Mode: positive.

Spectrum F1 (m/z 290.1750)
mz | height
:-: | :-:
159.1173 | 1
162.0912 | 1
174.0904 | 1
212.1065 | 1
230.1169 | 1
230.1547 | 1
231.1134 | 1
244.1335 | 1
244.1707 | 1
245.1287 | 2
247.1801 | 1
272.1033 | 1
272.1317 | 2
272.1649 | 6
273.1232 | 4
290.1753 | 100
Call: Losses from the precursor: H2O to 272.1649, C2H6O to 244.1335, C2H4O2 to 230.1547. Ion formula C17H24NO3+; adduct and structure open. RT 190 s.

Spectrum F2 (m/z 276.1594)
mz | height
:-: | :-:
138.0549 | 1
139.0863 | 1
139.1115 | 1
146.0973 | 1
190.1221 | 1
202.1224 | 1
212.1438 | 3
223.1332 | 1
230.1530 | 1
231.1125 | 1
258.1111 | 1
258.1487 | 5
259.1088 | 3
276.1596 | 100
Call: Losses from the precursor: H2O to 258.1487, CH2O2 to 230.1530, CH2O2 + H2O to 212.1438. Ion C16H22NO3+, likely [M+H]+ of C16H21NO3; structure open. Estimated probability 0.83. RT 182 s.
Structure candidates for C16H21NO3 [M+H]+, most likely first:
  O=C1CC2=C(CCCN3CCC4=CCC(O)CC423)CO1, p=0.10
  Annotine, CC12CC34C5CCCN3CC=CC4(O)C1CC5OC2=O, p=0.09
  Annotinine, CC1CC23C4CCCN2CC2OC2C13C1CC4OC1=O, p=0.06
  not listed, p=0.75

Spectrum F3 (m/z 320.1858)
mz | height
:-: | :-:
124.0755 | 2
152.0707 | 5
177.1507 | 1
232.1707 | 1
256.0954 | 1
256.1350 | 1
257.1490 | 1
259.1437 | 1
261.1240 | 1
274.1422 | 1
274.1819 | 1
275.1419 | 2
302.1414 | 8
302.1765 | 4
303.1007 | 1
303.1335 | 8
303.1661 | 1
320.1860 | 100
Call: Ion C18H26NO4+, likely [M+H]+ of C18H25NO4; structure open. RT 188 s.

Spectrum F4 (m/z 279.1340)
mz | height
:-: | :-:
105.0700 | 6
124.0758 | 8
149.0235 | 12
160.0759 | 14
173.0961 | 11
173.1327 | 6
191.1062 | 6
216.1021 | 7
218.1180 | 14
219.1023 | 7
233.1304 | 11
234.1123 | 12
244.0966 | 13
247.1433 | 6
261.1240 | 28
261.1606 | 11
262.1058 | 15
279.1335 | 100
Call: Losses from the precursor: H2O to 261.1240, H2O + NH3 to 244.0966, CH3NO to 234.1123. Tentative composition C14H19N2O4+. Estimated probability 0.81. RT 199 s.

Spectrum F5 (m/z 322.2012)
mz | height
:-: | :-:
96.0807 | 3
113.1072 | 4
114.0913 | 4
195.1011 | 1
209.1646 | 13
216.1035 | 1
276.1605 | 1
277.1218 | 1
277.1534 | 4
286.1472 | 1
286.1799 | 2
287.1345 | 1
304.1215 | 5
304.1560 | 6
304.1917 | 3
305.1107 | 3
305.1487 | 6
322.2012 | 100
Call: Losses from the precursor: 2 H2O to 286.1799. Tentative composition C18H28NO4+. RT 222 s.

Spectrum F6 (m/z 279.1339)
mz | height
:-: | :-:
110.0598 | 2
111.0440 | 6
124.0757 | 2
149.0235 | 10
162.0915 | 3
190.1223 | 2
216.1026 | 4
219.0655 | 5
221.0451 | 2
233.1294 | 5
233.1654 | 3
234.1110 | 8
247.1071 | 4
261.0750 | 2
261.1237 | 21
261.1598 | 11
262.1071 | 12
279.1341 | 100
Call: Losses from the precursor: NH3 to 262.1071, H2O to 261.1237, CH4O to 247.1071, CH2O2 to 233.1294. Tentative composition C14H19N2O4+. Estimated probability 0.90. RT 188 s.

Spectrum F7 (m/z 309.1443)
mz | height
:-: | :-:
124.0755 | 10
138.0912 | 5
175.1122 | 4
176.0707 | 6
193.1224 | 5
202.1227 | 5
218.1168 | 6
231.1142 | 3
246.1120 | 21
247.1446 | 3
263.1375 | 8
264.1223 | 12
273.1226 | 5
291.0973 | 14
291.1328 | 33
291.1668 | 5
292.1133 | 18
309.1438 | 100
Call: Losses from the precursor: H2O to 291.1328, 2 H2O to 273.1226, CH3NO to 264.1223, CH2O2 to 263.1375. Ion formula C15H21N2O5+; adduct and structure open. A better scan would help confirm this. Estimated probability 0.97. RT 199 s.

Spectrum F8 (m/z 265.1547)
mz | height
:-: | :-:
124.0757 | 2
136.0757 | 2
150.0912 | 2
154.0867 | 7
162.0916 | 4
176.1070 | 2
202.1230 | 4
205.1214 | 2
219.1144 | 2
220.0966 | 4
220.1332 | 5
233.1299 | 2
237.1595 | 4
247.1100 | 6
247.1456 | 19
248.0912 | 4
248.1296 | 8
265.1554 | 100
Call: Losses from the precursor: CO to 237.1595, CH3NO to 220.1332, C2H7N to 220.0966. Tentative composition C14H21N2O3+. RT 196 s.

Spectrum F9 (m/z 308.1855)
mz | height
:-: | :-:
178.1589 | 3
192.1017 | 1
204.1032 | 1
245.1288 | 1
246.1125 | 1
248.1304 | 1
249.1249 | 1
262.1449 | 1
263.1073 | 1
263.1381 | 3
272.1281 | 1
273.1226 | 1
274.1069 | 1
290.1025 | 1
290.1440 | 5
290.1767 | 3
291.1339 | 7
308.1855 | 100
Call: Tentative composition C17H26NO4+. This ion alone may not settle the call. RT 188 s.

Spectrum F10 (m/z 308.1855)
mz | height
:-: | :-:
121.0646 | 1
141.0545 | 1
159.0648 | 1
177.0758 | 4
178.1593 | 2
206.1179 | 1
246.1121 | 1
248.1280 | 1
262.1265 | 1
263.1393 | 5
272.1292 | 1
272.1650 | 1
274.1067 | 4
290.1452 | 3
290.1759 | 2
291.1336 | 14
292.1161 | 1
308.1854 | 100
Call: Losses from the precursor: H2O to 290.1759. Tentative composition C17H26NO4+. A better scan would help confirm this. RT 199 s.

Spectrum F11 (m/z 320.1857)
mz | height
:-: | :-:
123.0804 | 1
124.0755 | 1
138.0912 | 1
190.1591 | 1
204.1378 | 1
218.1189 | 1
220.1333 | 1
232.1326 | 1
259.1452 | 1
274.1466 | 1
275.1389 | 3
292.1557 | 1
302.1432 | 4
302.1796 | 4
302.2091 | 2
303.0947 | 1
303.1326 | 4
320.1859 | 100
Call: Ion C18H26NO4+, likely [M+H]+ of C18H25NO4; structure open. RT 206 s.

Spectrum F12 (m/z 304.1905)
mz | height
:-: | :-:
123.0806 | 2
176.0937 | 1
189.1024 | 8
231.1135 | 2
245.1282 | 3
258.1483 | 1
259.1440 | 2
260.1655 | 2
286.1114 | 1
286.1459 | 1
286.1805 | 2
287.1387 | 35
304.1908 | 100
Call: Tentative composition C18H26NO3+. This ion alone may not settle the call. RT 210 s.

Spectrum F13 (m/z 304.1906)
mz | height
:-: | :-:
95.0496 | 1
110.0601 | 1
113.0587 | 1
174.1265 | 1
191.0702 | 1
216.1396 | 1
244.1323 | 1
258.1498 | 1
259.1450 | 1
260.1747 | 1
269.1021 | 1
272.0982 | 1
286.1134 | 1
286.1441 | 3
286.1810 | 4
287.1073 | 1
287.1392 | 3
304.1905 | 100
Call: Losses from the precursor: H2O to 286.1810, C2H6O to 258.1498. Tentative composition C18H26NO3+. RT 204 s.

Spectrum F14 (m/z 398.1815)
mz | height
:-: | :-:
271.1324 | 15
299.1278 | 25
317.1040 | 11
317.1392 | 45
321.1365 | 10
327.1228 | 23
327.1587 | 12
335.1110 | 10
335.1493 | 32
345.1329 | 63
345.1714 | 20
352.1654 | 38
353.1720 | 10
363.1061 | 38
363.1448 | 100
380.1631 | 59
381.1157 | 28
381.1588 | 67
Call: Losses from the precursor: H2O + NH3 to 363.1448. Ion C19H28NO8+, likely [M+NH4]+ of C19H24O8; structure open. A better scan would help confirm this. Estimated probability 0.90. RT 217 s.

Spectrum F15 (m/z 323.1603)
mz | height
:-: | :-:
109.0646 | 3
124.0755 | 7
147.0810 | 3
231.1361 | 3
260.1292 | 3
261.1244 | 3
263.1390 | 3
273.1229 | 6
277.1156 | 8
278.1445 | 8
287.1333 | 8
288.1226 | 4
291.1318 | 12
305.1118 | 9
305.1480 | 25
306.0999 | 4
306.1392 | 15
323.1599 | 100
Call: Losses from the precursor: H2O + NH3 to 288.1226, C2H4O2 to 263.1390. Ion formula C16H23N2O5+; adduct and structure open. A better scan would help confirm this. RT 200 s.

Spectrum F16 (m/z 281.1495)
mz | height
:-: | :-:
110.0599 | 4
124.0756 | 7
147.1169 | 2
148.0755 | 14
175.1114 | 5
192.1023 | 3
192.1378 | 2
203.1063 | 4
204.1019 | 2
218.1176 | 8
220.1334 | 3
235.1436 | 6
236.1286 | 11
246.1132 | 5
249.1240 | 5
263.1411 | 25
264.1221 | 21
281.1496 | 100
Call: Losses from the precursor: NH3 to 264.1221, CH4O to 249.1240, CH3NO to 236.1286, CH2O2 to 235.1436. Tentative composition C14H21N2O4+. Estimated probability 0.89. RT 212 s.

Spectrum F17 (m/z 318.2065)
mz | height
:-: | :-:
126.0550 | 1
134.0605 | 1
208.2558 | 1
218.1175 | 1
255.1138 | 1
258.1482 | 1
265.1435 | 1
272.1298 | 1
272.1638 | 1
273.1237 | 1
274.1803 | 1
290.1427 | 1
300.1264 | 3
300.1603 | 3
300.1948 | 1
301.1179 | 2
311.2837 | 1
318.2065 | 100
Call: Losses from the precursor: H2O to 300.1948, C2H6O to 272.1638. Tentative composition C19H28NO3+. RT 217 s.

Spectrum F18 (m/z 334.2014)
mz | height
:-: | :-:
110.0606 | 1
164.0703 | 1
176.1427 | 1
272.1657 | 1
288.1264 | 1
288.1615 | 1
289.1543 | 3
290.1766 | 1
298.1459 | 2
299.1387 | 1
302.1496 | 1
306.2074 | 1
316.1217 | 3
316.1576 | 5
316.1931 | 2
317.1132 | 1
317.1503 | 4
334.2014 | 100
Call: Losses from the precursor: CO to 306.2074. Tentative composition C19H28NO4+. A better scan would help confirm this. RT 217 s.

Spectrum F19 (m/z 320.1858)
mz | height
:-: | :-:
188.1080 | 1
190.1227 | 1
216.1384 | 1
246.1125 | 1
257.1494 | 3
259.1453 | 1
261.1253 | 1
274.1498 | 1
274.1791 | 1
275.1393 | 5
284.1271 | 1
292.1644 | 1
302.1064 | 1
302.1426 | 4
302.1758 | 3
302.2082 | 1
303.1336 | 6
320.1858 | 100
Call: Losses from the precursor: H2O to 302.1758, CH2O2 to 274.1791. Tentative composition C18H26NO4+. A better scan would help confirm this. RT 181 s.

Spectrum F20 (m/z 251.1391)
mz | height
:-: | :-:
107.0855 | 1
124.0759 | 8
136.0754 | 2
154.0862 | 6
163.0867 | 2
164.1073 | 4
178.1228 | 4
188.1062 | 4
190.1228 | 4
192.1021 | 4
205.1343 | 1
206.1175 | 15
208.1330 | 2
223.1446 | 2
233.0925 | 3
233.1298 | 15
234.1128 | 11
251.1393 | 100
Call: Losses from the precursor: NH3 to 234.1128, CO to 223.1446, HNCO to 208.1330, CH3NO to 206.1175. Ion C13H19N2O3+, likely [M+H]+ of C13H18N2O3; structure open. Estimated probability 0.70. RT 190 s.

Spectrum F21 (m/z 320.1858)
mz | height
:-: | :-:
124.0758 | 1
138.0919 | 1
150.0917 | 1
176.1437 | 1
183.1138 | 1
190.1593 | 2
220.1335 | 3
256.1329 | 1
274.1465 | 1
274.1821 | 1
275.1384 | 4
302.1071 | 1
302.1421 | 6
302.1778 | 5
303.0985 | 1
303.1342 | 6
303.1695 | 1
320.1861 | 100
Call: Tentative composition C18H26NO4+. RT 201 s.

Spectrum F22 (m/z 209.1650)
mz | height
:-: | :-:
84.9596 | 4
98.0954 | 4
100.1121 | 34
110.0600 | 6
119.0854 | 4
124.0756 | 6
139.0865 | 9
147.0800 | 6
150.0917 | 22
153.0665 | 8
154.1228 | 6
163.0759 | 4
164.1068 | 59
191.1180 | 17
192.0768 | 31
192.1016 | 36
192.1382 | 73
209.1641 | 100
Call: Losses from the precursor: NH3 to 192.1382, C2H7N to 164.1068, C3H9N to 150.0917. Ion C12H21N2O+, likely [M+H]+ of C12H20N2O; structure open. Estimated probability 0.77. RT 182 s.
Structure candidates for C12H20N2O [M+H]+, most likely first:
  4-(6-aminohexylamino)phenol, NCCCCCCNc1ccc(O)cc1, p=0.25
  not listed, p=0.75

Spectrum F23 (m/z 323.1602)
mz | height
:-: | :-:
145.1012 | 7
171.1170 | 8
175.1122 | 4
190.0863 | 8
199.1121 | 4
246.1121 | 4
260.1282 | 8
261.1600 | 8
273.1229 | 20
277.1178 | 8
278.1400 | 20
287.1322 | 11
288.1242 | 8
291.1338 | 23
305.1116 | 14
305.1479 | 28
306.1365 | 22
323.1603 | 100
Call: Losses from the precursor: CH4O to 291.1338, C2H6O to 277.1178. Ion formula C16H23N2O5+; adduct and structure open. Estimated probability 0.99. RT 209 s.

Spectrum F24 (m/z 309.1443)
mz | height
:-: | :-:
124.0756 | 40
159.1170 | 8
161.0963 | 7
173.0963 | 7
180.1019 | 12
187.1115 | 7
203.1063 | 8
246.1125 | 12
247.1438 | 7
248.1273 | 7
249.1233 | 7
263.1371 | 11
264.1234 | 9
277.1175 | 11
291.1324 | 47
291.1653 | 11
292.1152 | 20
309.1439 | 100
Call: Losses from the precursor: H2O to 291.1324, CH4O to 277.1175, CH3NO to 264.1234, C5H7NO3 to 180.1019. Ion formula C15H21N2O5+; adduct and structure open. Estimated probability 0.98. RT 221 s.

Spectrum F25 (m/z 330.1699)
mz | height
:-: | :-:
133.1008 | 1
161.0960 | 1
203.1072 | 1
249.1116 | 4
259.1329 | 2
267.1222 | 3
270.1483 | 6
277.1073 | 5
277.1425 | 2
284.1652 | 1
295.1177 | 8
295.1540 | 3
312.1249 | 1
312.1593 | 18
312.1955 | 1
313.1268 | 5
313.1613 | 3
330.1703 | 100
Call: Losses from the precursor: H2O to 312.1593, C2H4O2 to 270.1483. Tentative composition C19H24NO4+. Estimated probability 0.71. RT 222 s.

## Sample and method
Source given for the study: environmental samples
MS platform: Q Exactive
Preparation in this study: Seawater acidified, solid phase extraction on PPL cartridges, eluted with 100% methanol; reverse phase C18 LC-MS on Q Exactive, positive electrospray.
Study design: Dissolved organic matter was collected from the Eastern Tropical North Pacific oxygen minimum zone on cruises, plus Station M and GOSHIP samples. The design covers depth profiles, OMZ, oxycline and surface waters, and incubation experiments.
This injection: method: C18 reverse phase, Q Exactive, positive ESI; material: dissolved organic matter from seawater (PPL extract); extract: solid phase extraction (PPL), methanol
Title: Lab ETNP 2017 and 2018
Keywords: DOM, marine metabolomes
